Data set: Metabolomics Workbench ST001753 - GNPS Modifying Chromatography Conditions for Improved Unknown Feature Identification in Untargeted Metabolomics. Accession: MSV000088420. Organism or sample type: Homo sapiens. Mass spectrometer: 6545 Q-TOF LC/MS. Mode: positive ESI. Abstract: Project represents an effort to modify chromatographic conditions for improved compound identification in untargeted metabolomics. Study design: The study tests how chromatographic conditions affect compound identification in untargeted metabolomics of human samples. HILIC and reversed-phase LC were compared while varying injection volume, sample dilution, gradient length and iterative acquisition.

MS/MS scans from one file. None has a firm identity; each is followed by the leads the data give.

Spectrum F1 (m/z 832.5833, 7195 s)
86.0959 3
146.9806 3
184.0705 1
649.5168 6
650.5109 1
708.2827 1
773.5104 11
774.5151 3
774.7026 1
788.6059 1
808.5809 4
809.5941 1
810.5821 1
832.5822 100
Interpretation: Losses from the precursor: C3H9N to 773.5104. Low-mass fragments fit 86.0959 C5H12N+. No formula scored well. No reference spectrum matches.

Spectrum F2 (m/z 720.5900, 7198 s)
184.0726 100 C5H15NO4P+
720.5879 59 C40H83NO7P+ precursor
Interpretation: Ion formula C40H83NO7P+; adduct and structure open. Class: Glycerophospholipids. Confidence 0.90.

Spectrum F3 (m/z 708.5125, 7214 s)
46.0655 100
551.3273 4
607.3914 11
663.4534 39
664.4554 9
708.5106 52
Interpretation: Losses from the precursor: C2H7N to 663.4534. Low-mass fragments fit 46.0655 C2H8N+. No formula scored well. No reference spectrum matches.

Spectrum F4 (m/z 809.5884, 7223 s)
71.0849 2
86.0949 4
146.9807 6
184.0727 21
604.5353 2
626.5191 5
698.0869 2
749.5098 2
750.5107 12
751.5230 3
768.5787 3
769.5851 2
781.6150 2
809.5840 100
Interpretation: Losses from the precursor: C3H9N to 750.5107. Low-mass fragments fit 71.0849 C5H11+. No formula scored well. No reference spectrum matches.

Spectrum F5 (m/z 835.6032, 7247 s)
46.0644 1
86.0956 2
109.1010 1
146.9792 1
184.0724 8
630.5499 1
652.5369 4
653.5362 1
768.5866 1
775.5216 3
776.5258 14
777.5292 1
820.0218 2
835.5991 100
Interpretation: Losses from the precursor: C3H9N to 776.5258. Low-mass fragments fit 109.1010 C8H13+, 86.0956 C5H12N+, 46.0644 C2H8N+. No formula scored well. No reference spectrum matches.

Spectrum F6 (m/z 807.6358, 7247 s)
86.0954 3 C5H12N+
146.9785 1
237.0780 1
624.5657 6
625.5101 1
625.5638 1
748.5589 16 C42H80NNaO6P+
749.5614 2
807.6328 100 C45H89N2NaO6P+ precursor
Interpretation: Tentatively the lipid SM 40:2;O2 (C45H89N2O6P, [M+Na]+). Confidence 0.55.

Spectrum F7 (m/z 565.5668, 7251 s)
44.0496 5 C2H6N+
281.2939 47 C18H37N2+
282.2782 49 C18H36NO+
283.2810 4
299.3040 60 C18H39N2O+
300.3069 5
309.3245 34 C20H41N2+
310.3098 46 C20H40NO+
311.3109 3
327.3344 56 C20H43N2O+
328.3387 5
547.5596 3
565.5649 100 C36H73N2O2+ precursor
Interpretation: [M+H]+ of C36H72N2O2; probably N-[2-(hexadecanoylamino)ethyl]octadecanamide, CCCCCCCCCCCCCCCCCC(=O)NCCNC(=O)CCCCCCCCCCCCCCC or a near isomer. Confidence 0.72.
Structure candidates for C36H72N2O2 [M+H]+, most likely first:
- 0.72 N-[2-(hexadecanoylamino)ethyl]octadecanamide, CCCCCCCCCCCCCCCCCC(=O)NCCNC(=O)CCCCCCCCCCCCCCC
- 0.28 not listed

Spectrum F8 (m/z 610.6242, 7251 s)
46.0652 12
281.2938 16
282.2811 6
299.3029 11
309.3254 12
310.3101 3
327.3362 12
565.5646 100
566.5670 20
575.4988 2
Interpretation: Losses from the precursor: C2H7N to 565.5646. Tentative formulas, best first: C38H80N3O2+, score 0.71. The first would be C38H79N3O2 as [M+H]+. Assuming C38H80N3O2+: fragments: 565.5646 C36H73N2O2+, 327.3362 C20H43N2O+, 309.3254 C20H41N2+, 299.3029 C18H39N2O+, 281.2938 C18H37N2+, 46.0652 C2H8N+. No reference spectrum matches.

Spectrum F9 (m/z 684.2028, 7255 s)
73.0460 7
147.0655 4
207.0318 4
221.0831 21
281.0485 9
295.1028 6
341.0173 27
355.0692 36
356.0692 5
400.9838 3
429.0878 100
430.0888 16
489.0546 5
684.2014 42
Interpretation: Reads as siloxane background ion. Confidence 0.95.

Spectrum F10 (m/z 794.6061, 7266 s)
57.0332 1 C3H5O+
57.0694 5 C4H9+
86.0974 7
146.9810 5 C2H5NaO4P+
164.0060 1
184.0739 3
283.2571 1
589.5455 2
611.5365 1
612.5588 1
735.5270 18 C41H77NaO7P+
736.5145 2
736.5625 3
794.6022 100 C44H86NNaO7P+ precursor
Interpretation: Probably PC O-36:2, C44H86NO7P, as [M+Na]+. Another ion of the same compound would help confirm this. Confidence 0.74.

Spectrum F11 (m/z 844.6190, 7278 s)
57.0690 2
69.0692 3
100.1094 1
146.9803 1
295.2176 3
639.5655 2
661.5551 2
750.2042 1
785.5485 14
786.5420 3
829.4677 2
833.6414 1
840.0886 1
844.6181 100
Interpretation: Best ion formula, uncertain: C48H88NNaO7P+.

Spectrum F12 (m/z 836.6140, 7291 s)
86.0959 2 C5H12N+
90.9760 1
95.0835 1
146.9807 4 C2H5NaO4P+
631.5603 3
653.5464 6
654.5553 1
775.5618 1
777.5369 13 C43H79NaO8P+
778.5397 3
811.6027 1
828.4302 1
836.6119 100 C46H88NNaO8P+ precursor
Interpretation: Best ion formula, uncertain: C46H88NNaO8P+. Confidence 0.65.

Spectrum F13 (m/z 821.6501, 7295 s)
86.0976 2
146.9817 1 C2H5NaO4P+
184.0712 1
638.5818 5
710.4332 1
762.5759 14 C43H82NNaO6P+
763.5781 4
788.4020 1
808.5864 1
818.6036 1
821.6484 100 C46H91N2NaO6P+ precursor
Interpretation: Ion C46H91N2NaO6P+, likely [M+Na]+ of C46H91N2O6P; structure open. Class: Sphingolipids. Confidence 0.90.

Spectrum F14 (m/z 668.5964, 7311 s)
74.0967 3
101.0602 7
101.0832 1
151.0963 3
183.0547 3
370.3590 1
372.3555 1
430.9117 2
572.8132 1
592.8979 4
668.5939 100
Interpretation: Low-mass fragments fit 101.0602 C5H9O2+, 74.0967 C4H12N+. No formula scored well. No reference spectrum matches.

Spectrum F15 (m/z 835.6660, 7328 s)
86.0942 1
127.0740 1 C7H11O2+
146.9760 1
185.1323 1 C14H17+
415.1879 1
562.4638 2
602.6019 3
624.4736 1
630.6030 1
652.5995 7
776.5334 3
776.5884 19 C44H84NNaO6P+
809.6519 4
835.6631 100 C47H93N2NaO6P+ precursor
Interpretation: Ion C47H93N2NaO6P+, likely [M+Na]+ of C47H93N2O6P; structure open. Confidence 0.76.
